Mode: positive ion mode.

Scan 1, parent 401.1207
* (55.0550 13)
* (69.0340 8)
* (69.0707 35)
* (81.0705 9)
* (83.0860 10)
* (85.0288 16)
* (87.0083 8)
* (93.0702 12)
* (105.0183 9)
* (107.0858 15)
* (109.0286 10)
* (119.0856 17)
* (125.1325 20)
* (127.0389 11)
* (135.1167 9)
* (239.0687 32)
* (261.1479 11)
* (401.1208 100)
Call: Best ion formula, uncertain: C19H22NaO8+. Confidence 0.60. CE 27.5.
Fragment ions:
55.0550 C4H7+
69.0340 C4H5O+
69.0707 C5H9+
81.0705 C6H9+
83.0860 C6H11+
85.0288 C4H5O2+
87.0083 C3H3O3+
93.0702 C7H9+
105.0183 C3H5O4+
107.0858 C8H11+
109.0286 C6H5O2+
119.0856 C9H11+
125.1325 C9H17+
127.0389 C6H7O3+
135.1167 C10H15+
239.0687 C13H12NaO3+
261.1479 C16H21O3+
401.1208 precursor

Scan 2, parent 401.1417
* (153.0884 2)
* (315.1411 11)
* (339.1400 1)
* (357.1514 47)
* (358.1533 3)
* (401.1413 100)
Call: Neutral losses: CO2 to 357.1514, C3H2O3 to 315.1411. Formula candidates: C16H26NaO10+ (71% of fragment height). If right, neutral C16H26O10, [M+Na]+. Assuming C16H26NaO10+: fragments: 357.1514 C15H26NaO8+, 315.1411 C13H24NaO7+. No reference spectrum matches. CE 27.5.

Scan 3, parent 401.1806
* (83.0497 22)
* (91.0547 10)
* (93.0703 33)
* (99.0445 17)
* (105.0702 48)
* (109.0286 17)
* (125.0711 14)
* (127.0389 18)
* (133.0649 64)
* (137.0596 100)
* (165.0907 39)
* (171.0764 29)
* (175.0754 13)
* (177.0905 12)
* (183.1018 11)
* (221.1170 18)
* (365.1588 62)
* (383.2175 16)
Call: Best ion formula, uncertain: C19H29O9+. Confidence 0.70. CE 27.5.
Fragment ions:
83.0497 C5H7O+
91.0547 C7H7+
93.0703 C7H9+
99.0445 C5H7O2+
105.0702 C8H9+
109.0286 C6H5O2+
127.0389 C6H7O3+
133.0649 C9H9O+
137.0596 C8H9O2+
165.0907 C10H13O2+
175.0754 C11H11O2+
177.0905 C11H13O2+
183.1018 C10H15O3+
221.1170 C13H17O3+
365.1588 C19H25O7+ (2 H2O lost)

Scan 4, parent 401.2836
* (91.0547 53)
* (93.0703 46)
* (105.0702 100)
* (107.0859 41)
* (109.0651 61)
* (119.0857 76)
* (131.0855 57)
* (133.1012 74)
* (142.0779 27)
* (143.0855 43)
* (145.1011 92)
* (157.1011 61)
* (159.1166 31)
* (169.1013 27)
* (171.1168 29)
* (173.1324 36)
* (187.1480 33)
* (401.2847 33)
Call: Formula candidates: C29H37O+ (100% of fragment height). Assuming C29H37O+: main product ions: 187.1480 C14H19+, 173.1324 C13H17+, 171.1168 C13H15+, 169.1013 C13H13+, 159.1166 C12H15+, 157.1011 C12H13+, 145.1011 C11H13+, 143.0855 C11H11+, 133.1012 C10H13+, 131.0855 C10H11+, 119.0857 C9H11+, 109.0651 C7H9O+, 107.0859 C8H11+, 105.0702 C8H9+, 93.0703 C7H9+, 91.0547 C7H7+. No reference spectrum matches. CE 27.5.

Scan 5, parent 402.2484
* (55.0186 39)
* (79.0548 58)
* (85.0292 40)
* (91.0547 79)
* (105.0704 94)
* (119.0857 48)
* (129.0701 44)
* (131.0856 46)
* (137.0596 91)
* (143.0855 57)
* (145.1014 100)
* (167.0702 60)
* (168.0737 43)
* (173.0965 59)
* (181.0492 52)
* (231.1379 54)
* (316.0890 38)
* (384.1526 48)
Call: Best ion formula, uncertain: C20H36NO7+. Confidence 0.84. CE 27.5.
Fragment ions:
55.0186 C3H3O+
79.0548 C6H7+
85.0292 C4H5O2+
91.0547 C7H7+
105.0704 C8H9+
119.0857 C9H11+
129.0701 C10H9+
131.0856 C10H11+
137.0596 C8H9O2+
143.0855 C11H11+
145.1014 C11H13+
167.0702 C9H11O3+
173.0965 C12H13O+
181.0492 C9H9O4+

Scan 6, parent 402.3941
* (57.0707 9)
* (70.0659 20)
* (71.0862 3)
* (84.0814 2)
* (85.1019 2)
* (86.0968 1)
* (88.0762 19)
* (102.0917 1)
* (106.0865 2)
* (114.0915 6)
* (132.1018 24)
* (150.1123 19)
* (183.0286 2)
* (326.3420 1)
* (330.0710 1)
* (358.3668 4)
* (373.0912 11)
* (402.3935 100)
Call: C24H52NO3+; most likely C24H52NO3 as [M]+. No structure assigned. Confidence 0.76. CE 27.5.
Fragment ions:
57.0707 C4H9+
70.0659 C4H8N+
71.0862 C5H11+
84.0814 C5H10N+
85.1019 C6H13+
86.0968 C5H12N+
88.0762 C4H10NO+
102.0917 C5H12NO+
106.0865 C4H12NO2+
114.0915 C6H12NO+
132.1018 C6H14NO2+
150.1123 C6H16NO3+
326.3420 C21H44NO+ (C3H8O2 lost)
402.3935 precursor
Ranked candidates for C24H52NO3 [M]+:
40% tris(2-hydroxyethyl)-octadecylazanium, CCCCCCCCCCCCCCCCCC[N+](CCO)(CCO)CCO
60% not listed

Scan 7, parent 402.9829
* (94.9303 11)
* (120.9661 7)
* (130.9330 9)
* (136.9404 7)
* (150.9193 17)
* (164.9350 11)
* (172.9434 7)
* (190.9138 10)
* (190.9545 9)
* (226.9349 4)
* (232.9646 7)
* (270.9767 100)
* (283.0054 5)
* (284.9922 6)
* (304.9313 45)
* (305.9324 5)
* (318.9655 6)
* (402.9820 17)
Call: Likely inorganic or metal-containing ion. Confidence 0.65. CE 27.5.

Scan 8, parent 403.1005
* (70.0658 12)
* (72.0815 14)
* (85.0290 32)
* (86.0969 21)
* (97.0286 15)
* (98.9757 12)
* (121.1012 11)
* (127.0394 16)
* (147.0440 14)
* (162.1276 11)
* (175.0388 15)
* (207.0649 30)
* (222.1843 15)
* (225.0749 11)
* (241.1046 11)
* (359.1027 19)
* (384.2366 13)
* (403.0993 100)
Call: Low-mass fragments fit 162.1276 C11H16N+, 127.0394 C6H7O3+, 121.1012 C9H13+, 97.0286 C5H5O2+, 86.0969 C5H12N+, 85.0290 C4H5O2+. Formula: undetermined. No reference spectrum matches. CE 27.5.

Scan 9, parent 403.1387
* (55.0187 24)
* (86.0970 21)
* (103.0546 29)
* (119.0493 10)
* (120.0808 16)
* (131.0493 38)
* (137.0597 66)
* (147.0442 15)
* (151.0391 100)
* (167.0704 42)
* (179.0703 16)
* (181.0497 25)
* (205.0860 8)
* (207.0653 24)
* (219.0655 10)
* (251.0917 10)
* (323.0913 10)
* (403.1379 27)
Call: Low-mass fragments fit 120.0808 C8H10N+, 103.0546 C8H7+, 86.0970 C5H12N+. Formula: undetermined. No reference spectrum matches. CE 27.5.

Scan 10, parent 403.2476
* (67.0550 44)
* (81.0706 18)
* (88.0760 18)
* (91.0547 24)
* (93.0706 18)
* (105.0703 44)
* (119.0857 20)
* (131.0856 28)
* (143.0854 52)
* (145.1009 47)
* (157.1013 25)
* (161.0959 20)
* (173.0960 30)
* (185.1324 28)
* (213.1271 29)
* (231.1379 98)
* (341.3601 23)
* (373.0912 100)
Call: Low-mass fragments fit 161.0959 C11H13O+, 157.1013 C12H13+, 145.1009 C11H13+, 143.0854 C11H11+, 131.0856 C10H11+, 119.0857 C9H11+, 105.0703 C8H9+, 91.0547 C7H7+, 88.0760 C4H10NO+. Formula: undetermined. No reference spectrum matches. CE 27.5.

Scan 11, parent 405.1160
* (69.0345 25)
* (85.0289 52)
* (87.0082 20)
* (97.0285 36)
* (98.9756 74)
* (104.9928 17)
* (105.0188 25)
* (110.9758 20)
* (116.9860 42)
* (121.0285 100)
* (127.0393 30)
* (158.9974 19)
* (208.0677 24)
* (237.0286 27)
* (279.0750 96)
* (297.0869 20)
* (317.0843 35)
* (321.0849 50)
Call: Low-mass fragments fit 127.0393 C6H7O3+, 105.0188 C3H5O4+, 97.0285 C5H5O2+, 87.0082 C3H3O3+, 85.0289 C4H5O2+. Formula: undetermined. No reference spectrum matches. CE 27.5.

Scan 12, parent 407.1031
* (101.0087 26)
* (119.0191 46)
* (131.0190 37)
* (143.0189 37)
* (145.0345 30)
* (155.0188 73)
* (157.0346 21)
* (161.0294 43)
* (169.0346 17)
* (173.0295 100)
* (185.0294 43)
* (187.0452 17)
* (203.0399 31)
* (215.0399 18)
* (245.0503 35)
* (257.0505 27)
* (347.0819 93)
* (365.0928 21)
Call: Neutral losses: C2H2O to 365.0928, C2H4O2 to 347.0819, C6H10O5 to 245.0503. Formula: undetermined. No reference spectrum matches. CE 27.5.

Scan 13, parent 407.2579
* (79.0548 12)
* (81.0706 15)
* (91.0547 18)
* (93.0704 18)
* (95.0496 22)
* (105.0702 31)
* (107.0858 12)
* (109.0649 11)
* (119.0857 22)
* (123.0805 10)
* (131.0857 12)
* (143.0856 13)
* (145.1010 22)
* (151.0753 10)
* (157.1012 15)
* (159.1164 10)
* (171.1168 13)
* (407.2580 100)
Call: Best ion formula, uncertain: C27H35O3+. Confidence 0.84. CE 27.5.
Fragment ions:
79.0548 C6H7+
81.0706 C6H9+
91.0547 C7H7+
93.0704 C7H9+
95.0496 C6H7O+
105.0702 C8H9+
107.0858 C8H11+
109.0649 C7H9O+
119.0857 C9H11+
123.0805 C8H11O+
131.0857 C10H11+
143.0856 C11H11+
145.1010 C11H13+
151.0753 C9H11O2+
157.1012 C12H13+
159.1164 C12H15+
171.1168 C13H15+
407.2580 precursor

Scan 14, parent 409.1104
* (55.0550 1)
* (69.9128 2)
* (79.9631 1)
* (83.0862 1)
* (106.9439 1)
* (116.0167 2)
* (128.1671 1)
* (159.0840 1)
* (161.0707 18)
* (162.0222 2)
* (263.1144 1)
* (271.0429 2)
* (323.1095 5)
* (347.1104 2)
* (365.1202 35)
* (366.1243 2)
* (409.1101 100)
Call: Neutral losses: CO2 to 365.1202, C3H2O3 to 323.1095. Low-mass fragments fit 161.0707 C9H9N2O+. Formula: undetermined. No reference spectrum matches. CE 27.5.

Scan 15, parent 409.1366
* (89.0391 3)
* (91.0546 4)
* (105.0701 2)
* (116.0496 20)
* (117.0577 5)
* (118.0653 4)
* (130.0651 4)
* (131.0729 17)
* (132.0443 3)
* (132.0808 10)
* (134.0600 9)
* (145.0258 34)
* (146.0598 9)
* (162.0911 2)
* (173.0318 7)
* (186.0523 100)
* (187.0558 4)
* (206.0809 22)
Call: [M+H]+ of C20H19F3N2O4, probably Trifloxystrobin, CON=C(C(=O)OC)c1ccccc1CON=C(C)c1cccc(C(F)(F)F)c1. Confidence 0.79. CE 27.5.
Fragment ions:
116.0496 C8H6N+
131.0729 C9H9N+•
132.0808 C9H10N+
134.0600 C8H8NO+
145.0258 C7H4F3+ (piece *c1cccc(C(F)(F)F)c1)
146.0598 C9H8NO+
173.0318 C7H4F3N2+
186.0523 C9H7F3N+ (piece *N=C(C)c1cccc(C(F)(F)F)c1)
206.0809 C11H12NO3+ (piece *Cc1ccccc1C(=NOC)C(=O)OC)
Ranked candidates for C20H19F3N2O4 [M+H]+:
79% Trifloxystrobin, CON=C(C(=O)OC)c1ccccc1CON=C(C)c1cccc(C(F)(F)F)c1
21% not listed

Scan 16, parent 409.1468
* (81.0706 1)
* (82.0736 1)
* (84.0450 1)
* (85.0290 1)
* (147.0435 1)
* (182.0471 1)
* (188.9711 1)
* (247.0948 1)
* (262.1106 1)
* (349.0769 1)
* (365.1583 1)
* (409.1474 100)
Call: Best ion formula, uncertain: C18H26NaO9+. Confidence 0.78. CE 27.5.
Fragment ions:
81.0706 C6H9+
85.0290 C4H5O2+
147.0435 C9H7O2+
247.0948 C12H16NaO4+
365.1583 C17H26NaO7+ (CO2 lost)
409.1474 precursor

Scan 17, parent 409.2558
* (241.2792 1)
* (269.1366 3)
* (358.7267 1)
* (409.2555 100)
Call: Best ion formula, uncertain: C21H38NaO6+. Confidence 0.51. CE 27.5.
Fragment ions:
269.1366 C12H22NaO5+
409.2555 precursor

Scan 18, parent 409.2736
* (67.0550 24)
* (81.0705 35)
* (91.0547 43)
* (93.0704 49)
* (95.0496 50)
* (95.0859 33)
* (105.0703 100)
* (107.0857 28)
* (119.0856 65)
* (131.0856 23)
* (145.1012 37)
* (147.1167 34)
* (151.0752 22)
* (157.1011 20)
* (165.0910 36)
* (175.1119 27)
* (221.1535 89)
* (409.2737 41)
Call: C27H37O3+; most likely C27H36O3 as [M+H]+. No structure assigned. Confidence 0.81. CE 27.5.
Fragment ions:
67.0550 C5H7+
81.0705 C6H9+
91.0547 C7H7+
93.0704 C7H9+
95.0496 C6H7O+
95.0859 C7H11+
105.0703 C8H9+
107.0857 C8H11+
119.0856 C9H11+
131.0856 C10H11+
145.1012 C11H13+
147.1167 C11H15+
151.0752 C9H11O2+
157.1011 C12H13+
165.0910 C10H13O2+
175.1119 C12H15O+
221.1535 C14H21O2+
409.2737 precursor
Ranked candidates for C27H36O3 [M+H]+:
23% Apo-10'-violaxanthal, CC(C=CC=O)=CC=CC=C(C)C=CC=C(C)C=CC12OC1(C)CC(O)CC2(C)C
5% CC(C=CC=O)=CC=CC=C(C)C=CC=C(C)C1C=C2C(C)(C)CC(O)CC2(C)O1 (in silico)
3% CC(=O)CCCC(C)(C)C(=O)C=CC(C)=CC=CC(C)=CC=CC=C(C)C=CC=O
69% not listed

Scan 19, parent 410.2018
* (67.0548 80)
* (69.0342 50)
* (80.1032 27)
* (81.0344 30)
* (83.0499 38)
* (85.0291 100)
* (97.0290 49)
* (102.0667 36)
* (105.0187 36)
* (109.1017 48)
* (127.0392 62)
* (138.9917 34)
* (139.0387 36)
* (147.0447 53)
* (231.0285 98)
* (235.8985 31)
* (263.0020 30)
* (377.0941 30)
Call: Best ion formula, uncertain: C17H32NO10+. Confidence 0.73. CE 27.5.
Fragment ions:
67.0548 C5H7+
69.0342 C4H5O+
81.0344 C5H5O+
83.0499 C5H7O+
85.0291 C4H5O2+
97.0290 C5H5O2+
105.0187 C3H5O4+
109.1017 C8H13+
127.0392 C6H7O3+
139.0387 C7H7O3+
147.0447 C9H7O2+

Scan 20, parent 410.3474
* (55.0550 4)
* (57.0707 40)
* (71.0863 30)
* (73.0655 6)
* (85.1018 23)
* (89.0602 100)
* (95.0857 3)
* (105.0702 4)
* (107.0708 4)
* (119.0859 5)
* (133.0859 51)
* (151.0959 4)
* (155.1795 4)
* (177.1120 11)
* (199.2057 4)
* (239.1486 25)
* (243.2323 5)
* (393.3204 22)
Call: Tentatively 2-[2-[2-[2-(2-undecoxyethoxy)ethoxy]ethoxy]ethoxy]ethanol, CCCCCCCCCCCOCCOCCOCCOCCOCCO or a related isomer (C21H44O6, [M+NH4]+). Confidence 0.56. CE 27.5.
Fragment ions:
57.0707 C4H9+
71.0863 C5H11+
73.0655 C4H9O+
85.1018 C6H13+
105.0702 C8H9+
119.0859 C9H11+
155.1795 C11H23+
239.1486 C10H23O6+
393.3204 C21H45O6+ (NH3 lost)
Ranked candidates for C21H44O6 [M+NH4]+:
56% 2-[2-[2-[2-(2-undecoxyethoxy)ethoxy]ethoxy]ethoxy]ethanol, CCCCCCCCCCCOCCOCCOCCOCCOCCO
6% CC(C)CCCCCCCCOCCOCCOCCOCCOCCO
5% CCCCCCCC(C)CCOCCOCCOCCOCCOCCO
5% CCC(C)CCCCCCCOCCOCCOCCOCCOCCO
28% not listed

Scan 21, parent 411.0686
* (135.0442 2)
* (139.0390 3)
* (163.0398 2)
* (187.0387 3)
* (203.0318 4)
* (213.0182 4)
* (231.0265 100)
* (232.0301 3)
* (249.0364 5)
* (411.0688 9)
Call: Best ion formula, uncertain: C19H16NaO9+. Confidence 0.51. CE 27.5.
Fragment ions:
231.0265 C10H8NaO5+
249.0364 C10H10NaO6+
411.0688 precursor

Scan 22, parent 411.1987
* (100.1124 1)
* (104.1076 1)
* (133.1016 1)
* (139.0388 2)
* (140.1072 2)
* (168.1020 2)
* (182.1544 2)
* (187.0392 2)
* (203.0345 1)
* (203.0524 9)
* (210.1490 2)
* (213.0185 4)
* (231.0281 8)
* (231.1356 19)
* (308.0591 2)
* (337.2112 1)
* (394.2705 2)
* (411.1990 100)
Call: C19H32NaO8+; most likely C19H32O8 as [M+Na]+. No structure assigned. Confidence 0.72. CE 27.5.
Fragment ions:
133.1016 C10H13+
139.0388 C7H7O3+
187.0392 C11H7O3+
203.0345 C11H7O4+
203.0524 C6H12NaO6+
231.1356 C13H20NaO2+
411.1990 precursor

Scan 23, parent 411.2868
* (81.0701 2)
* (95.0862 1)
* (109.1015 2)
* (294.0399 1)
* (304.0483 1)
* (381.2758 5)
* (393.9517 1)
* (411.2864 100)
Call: Neutral losses: CH2O to 381.2758. Low-mass fragments fit 109.1015 C8H13+, 95.0862 C7H11+, 81.0701 C6H9+. Formula candidates: C20H44O6P+ (64% of fragment height). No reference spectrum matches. CE 27.5.

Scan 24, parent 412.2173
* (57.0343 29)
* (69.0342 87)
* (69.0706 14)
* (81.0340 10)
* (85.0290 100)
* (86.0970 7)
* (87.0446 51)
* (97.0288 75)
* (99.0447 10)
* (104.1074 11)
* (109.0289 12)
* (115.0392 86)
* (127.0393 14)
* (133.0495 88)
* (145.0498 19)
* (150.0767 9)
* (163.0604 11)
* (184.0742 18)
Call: Tentatively CC(C)=CCCOC1OC(COC2OCC(O)(CO)C2O)C(O)C(O)C1O or a related isomer (C17H30O10, [M+NH4]+). Confidence 0.52. CE 27.5.
Fragment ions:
57.0343 C3H5O+
69.0342 C4H5O+
69.0706 C5H9+
81.0340 C5H5O+
85.0290 C4H5O2+
87.0446 C4H7O2+
97.0288 C5H5O2+
99.0447 C5H7O2+
109.0289 C6H5O2+
115.0392 C5H7O3+
127.0393 C6H7O3+
133.0495 C5H9O4+
145.0498 C6H9O4+
150.0767 C5H12NO4+
163.0604 C6H11O5+
184.0742 C9H12O4+•

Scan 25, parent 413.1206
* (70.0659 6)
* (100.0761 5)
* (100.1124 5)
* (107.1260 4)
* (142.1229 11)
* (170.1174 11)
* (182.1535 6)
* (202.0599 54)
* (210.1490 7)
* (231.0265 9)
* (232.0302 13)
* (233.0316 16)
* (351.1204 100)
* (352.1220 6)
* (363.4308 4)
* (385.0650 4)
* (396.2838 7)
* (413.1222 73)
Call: Best ion formula, uncertain: C20H22NaO8+. Confidence 0.73. CE 27.5.
Fragment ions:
202.0599 C10H11NaO3+•
231.0265 C10H8NaO5+
351.1204 C19H20NaO5+ (CH2O3 lost)
413.1222 precursor
